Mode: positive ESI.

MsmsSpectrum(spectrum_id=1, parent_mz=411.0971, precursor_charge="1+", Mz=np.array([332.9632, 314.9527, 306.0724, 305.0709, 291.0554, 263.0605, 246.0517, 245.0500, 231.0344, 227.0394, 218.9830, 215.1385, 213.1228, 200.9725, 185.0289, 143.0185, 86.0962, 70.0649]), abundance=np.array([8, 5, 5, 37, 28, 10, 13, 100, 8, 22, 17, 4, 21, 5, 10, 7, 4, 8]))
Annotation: Formula candidates: C15H24ClN2O7S+, score 0.22. Low-mass fragments fit 70.0649 C4H8N+. RT 5.7 min.

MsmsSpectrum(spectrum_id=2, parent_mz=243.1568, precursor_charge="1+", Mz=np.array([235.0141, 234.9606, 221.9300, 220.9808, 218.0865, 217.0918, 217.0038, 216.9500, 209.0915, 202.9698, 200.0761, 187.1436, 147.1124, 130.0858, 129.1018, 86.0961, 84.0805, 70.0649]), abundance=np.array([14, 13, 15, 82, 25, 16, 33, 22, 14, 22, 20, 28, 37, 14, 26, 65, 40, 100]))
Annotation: Low-mass fragments fit 86.0961 C5H12N+, 84.0805 C5H10N+, 70.0649 C4H8N+. RT 5.7 min.

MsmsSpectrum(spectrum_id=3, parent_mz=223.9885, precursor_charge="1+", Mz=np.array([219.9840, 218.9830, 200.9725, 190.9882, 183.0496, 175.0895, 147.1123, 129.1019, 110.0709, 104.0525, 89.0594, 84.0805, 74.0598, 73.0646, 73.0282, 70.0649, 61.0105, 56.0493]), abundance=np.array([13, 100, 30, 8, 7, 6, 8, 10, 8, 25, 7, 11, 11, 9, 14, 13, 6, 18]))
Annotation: Not annotated. RT 5.6 min.

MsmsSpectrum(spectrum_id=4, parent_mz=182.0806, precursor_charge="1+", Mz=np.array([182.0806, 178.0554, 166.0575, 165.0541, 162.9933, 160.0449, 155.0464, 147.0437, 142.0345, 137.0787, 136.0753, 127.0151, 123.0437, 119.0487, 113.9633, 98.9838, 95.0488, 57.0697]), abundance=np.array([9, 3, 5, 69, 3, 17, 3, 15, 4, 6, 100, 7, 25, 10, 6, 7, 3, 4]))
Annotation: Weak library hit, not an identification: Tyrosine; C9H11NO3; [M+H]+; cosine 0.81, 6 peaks. Formula candidates: C9H12NO3+, score 0.94. If right, neutral C9H11NO3, [M+H]+. Under C9H12NO3+: fragment formulas: 165.0541 C9H9O3+, 147.0437 C9H7O2+, 136.0753 C8H10NO+, 123.0437 C7H7O2+, 119.0487 C8H7O+. Losses from the precursor: NH3 to 165.0541, H2O + NH3 to 147.0437, CH2O2 to 136.0753. RT 5.7 min.

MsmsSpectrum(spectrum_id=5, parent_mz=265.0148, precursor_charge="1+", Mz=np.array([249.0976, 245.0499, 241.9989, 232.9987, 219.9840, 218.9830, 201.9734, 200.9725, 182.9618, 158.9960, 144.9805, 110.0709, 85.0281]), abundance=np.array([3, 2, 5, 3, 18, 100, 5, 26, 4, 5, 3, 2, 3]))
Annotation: Reads as inorganic or metal-containing ion. (p = 0.80). RT 5.7 min.

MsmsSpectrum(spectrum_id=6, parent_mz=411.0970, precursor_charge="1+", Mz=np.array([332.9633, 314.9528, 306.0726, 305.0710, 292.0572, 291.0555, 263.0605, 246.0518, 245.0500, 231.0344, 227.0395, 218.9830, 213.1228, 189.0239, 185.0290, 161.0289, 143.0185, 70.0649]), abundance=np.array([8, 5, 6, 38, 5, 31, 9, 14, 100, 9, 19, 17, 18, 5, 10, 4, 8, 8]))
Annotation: Formula candidates: C15H24ClN2O7S+, score 0.22. Low-mass fragments fit 70.0649 C4H8N+. RT 5.7 min.

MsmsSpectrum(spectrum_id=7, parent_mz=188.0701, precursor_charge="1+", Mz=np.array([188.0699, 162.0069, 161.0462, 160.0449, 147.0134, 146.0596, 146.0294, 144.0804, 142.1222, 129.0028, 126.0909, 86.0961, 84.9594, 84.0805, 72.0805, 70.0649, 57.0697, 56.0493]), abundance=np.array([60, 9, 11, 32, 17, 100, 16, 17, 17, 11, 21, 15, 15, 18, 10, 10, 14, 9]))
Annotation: Ion formula probably C11H10NO2+. RT 5.7 min.

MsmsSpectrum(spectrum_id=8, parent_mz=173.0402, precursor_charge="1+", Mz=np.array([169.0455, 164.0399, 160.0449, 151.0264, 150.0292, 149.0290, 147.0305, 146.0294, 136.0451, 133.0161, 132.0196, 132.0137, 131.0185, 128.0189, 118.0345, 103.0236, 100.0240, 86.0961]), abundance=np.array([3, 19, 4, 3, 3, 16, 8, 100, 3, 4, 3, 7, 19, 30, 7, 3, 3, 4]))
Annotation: Reads as magnesium adduct ion (MgC4H9N2O4+). (p = 0.68). RT 5.6 min.

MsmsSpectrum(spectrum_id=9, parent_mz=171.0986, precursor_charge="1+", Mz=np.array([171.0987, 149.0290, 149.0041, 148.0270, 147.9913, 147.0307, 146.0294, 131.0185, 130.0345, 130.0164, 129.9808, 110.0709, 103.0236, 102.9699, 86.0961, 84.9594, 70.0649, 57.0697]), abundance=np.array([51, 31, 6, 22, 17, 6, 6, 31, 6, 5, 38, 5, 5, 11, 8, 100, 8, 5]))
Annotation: Not annotated. RT 5.6 min.

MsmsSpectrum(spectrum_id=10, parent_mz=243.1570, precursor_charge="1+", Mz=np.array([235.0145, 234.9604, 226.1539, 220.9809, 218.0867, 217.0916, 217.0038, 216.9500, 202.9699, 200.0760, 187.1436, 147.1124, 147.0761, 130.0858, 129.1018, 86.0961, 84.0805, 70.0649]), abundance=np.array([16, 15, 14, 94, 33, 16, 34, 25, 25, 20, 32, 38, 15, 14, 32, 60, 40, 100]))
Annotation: Low-mass fragments fit 86.0961 C5H12N+, 84.0805 C5H10N+, 70.0649 C4H8N+. RT 5.7 min.

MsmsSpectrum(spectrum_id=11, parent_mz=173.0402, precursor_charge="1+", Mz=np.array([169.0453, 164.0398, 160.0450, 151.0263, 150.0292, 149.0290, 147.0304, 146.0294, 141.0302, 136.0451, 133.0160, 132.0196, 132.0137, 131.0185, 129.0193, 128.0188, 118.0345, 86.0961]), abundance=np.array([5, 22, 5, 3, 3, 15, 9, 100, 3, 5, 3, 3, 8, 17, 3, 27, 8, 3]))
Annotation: Reads as magnesium adduct ion (MgC4H9N2O4+). (p = 0.68). RT 5.7 min.

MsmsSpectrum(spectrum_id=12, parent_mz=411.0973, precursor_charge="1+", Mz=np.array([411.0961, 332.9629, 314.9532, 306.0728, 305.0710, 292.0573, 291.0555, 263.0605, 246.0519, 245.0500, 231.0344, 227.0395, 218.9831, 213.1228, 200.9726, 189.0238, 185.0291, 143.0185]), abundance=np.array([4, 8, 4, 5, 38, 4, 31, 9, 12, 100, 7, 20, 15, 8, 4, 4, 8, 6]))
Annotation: Formula candidates: C15H24ClN2O7S+, score 0.22. RT 5.7 min.

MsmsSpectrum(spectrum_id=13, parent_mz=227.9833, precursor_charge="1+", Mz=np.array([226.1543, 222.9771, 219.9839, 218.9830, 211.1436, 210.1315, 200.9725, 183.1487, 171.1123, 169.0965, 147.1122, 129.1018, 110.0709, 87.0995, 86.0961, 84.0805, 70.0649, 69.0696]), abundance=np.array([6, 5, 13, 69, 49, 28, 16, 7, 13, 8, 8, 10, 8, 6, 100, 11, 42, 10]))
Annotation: Losses from the precursor: HCN to 200.9725. RT 5.7 min.

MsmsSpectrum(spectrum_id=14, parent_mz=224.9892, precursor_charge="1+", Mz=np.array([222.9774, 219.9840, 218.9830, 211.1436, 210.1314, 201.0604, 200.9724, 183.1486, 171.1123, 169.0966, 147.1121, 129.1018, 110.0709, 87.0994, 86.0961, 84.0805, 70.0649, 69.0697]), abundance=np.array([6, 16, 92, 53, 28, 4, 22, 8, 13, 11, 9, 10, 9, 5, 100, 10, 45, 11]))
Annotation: No confident match or formula. RT 5.7 min.

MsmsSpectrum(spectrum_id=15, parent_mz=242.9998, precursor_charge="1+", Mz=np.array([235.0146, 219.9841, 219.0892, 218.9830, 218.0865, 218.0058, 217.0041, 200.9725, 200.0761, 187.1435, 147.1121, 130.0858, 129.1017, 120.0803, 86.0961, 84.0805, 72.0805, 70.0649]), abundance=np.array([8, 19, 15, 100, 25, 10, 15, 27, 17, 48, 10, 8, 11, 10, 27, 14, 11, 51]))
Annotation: Not annotated. RT 5.6 min.

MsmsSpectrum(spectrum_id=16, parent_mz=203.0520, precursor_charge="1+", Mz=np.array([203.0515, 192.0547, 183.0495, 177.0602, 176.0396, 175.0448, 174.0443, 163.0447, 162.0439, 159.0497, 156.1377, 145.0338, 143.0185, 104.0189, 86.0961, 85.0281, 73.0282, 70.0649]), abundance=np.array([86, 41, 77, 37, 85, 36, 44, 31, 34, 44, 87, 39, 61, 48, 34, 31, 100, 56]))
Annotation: Low-mass fragments fit 73.0282 C3H5O2+. RT 5.7 min.

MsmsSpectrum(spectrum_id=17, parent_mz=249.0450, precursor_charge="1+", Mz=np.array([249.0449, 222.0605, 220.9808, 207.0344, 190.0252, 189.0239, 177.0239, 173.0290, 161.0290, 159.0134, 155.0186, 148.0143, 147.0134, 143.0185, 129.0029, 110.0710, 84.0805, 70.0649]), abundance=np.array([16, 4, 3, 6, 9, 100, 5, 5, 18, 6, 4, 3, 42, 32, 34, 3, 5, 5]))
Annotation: Losses from the precursor: C2H4O2 to 189.0239. RT 5.7 min.

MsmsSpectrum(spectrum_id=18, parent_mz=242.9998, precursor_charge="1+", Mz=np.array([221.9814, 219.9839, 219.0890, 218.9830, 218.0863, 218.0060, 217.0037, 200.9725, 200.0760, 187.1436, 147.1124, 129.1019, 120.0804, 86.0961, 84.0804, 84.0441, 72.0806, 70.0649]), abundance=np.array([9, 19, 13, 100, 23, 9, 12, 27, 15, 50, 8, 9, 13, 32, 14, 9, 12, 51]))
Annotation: Unknown. RT 5.6 min.

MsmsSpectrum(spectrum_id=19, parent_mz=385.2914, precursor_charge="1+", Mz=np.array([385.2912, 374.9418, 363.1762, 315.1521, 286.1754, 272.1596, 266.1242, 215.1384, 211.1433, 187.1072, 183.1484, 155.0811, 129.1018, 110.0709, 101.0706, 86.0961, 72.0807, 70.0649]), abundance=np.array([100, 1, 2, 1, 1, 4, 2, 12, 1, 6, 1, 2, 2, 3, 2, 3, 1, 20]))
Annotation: Low-mass fragments fit 155.0811 C7H11N2O2+, 129.1018 C6H13N2O+, 110.0709 C5H8N3+, 101.0706 C4H9N2O+, 86.0961 C5H12N+, 72.0807 C4H10N+, 70.0649 C4H8N+. RT 5.7 min.

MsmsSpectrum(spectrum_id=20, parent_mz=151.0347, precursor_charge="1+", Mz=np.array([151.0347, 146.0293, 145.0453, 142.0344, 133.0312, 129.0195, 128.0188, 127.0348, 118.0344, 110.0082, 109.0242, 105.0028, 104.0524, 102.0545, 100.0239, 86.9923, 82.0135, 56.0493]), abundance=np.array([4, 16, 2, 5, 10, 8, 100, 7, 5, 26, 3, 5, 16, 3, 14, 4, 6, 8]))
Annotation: Reads as magnesium adduct ion (MgC5H7N2O2+). (p = 0.56). RT 5.7 min.

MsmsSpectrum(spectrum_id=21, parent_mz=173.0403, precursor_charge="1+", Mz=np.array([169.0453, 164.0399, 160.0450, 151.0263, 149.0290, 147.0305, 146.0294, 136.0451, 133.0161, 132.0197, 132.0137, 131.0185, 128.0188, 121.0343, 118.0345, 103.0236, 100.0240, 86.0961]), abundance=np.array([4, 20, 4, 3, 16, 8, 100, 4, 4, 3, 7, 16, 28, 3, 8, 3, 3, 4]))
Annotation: Reads as magnesium adduct ion (MgC4H9N2O4+). (p = 0.68). RT 5.6 min.

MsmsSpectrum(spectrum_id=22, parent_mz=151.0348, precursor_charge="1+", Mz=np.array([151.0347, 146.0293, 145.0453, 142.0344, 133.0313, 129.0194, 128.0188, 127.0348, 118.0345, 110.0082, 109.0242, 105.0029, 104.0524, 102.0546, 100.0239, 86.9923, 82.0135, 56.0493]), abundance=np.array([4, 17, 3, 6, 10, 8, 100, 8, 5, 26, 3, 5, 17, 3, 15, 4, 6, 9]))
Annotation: Reads as magnesium adduct ion (MgC5H7N2O2+). (p = 0.56). RT 5.6 min.

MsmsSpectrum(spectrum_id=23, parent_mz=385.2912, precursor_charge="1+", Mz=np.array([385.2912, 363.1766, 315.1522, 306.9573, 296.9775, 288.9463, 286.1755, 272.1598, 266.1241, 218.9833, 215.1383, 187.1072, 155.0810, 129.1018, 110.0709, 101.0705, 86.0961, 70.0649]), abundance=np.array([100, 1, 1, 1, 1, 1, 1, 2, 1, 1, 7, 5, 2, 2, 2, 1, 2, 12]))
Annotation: Formula candidates: C18H37N6O3+, score 0.09. Low-mass fragments fit 155.0810 C7H11N2O2+, 129.1018 C6H13N2O+, 110.0709 C5H8N3+, 101.0705 C4H9N2O+, 86.0961 C5H12N+, 70.0649 C4H8N+. RT 5.7 min.

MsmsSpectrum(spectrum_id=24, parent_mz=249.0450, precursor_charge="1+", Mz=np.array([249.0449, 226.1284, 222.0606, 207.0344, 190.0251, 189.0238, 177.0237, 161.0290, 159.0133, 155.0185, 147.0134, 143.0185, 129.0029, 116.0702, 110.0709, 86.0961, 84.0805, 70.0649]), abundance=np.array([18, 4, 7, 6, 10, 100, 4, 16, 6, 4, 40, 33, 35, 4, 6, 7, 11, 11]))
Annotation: Losses from the precursor: C2H4O2 to 189.0238. RT 5.6 min.

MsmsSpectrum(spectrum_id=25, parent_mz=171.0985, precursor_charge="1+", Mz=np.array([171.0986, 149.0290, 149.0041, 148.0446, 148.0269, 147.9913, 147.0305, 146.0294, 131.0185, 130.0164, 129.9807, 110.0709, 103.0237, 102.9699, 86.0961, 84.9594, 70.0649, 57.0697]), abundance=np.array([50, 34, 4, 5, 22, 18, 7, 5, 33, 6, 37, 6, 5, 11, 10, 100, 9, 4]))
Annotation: Low-mass fragments fit 110.0709 C5H8N3+. RT 5.6 min.

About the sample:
Sample origin: Archangium primigenium
Mass spectrometer: Orbitrap Fusion
This injection: method: Orbitrap Fusion
Study: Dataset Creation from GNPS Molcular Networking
Keywords: Archangium
MassIVE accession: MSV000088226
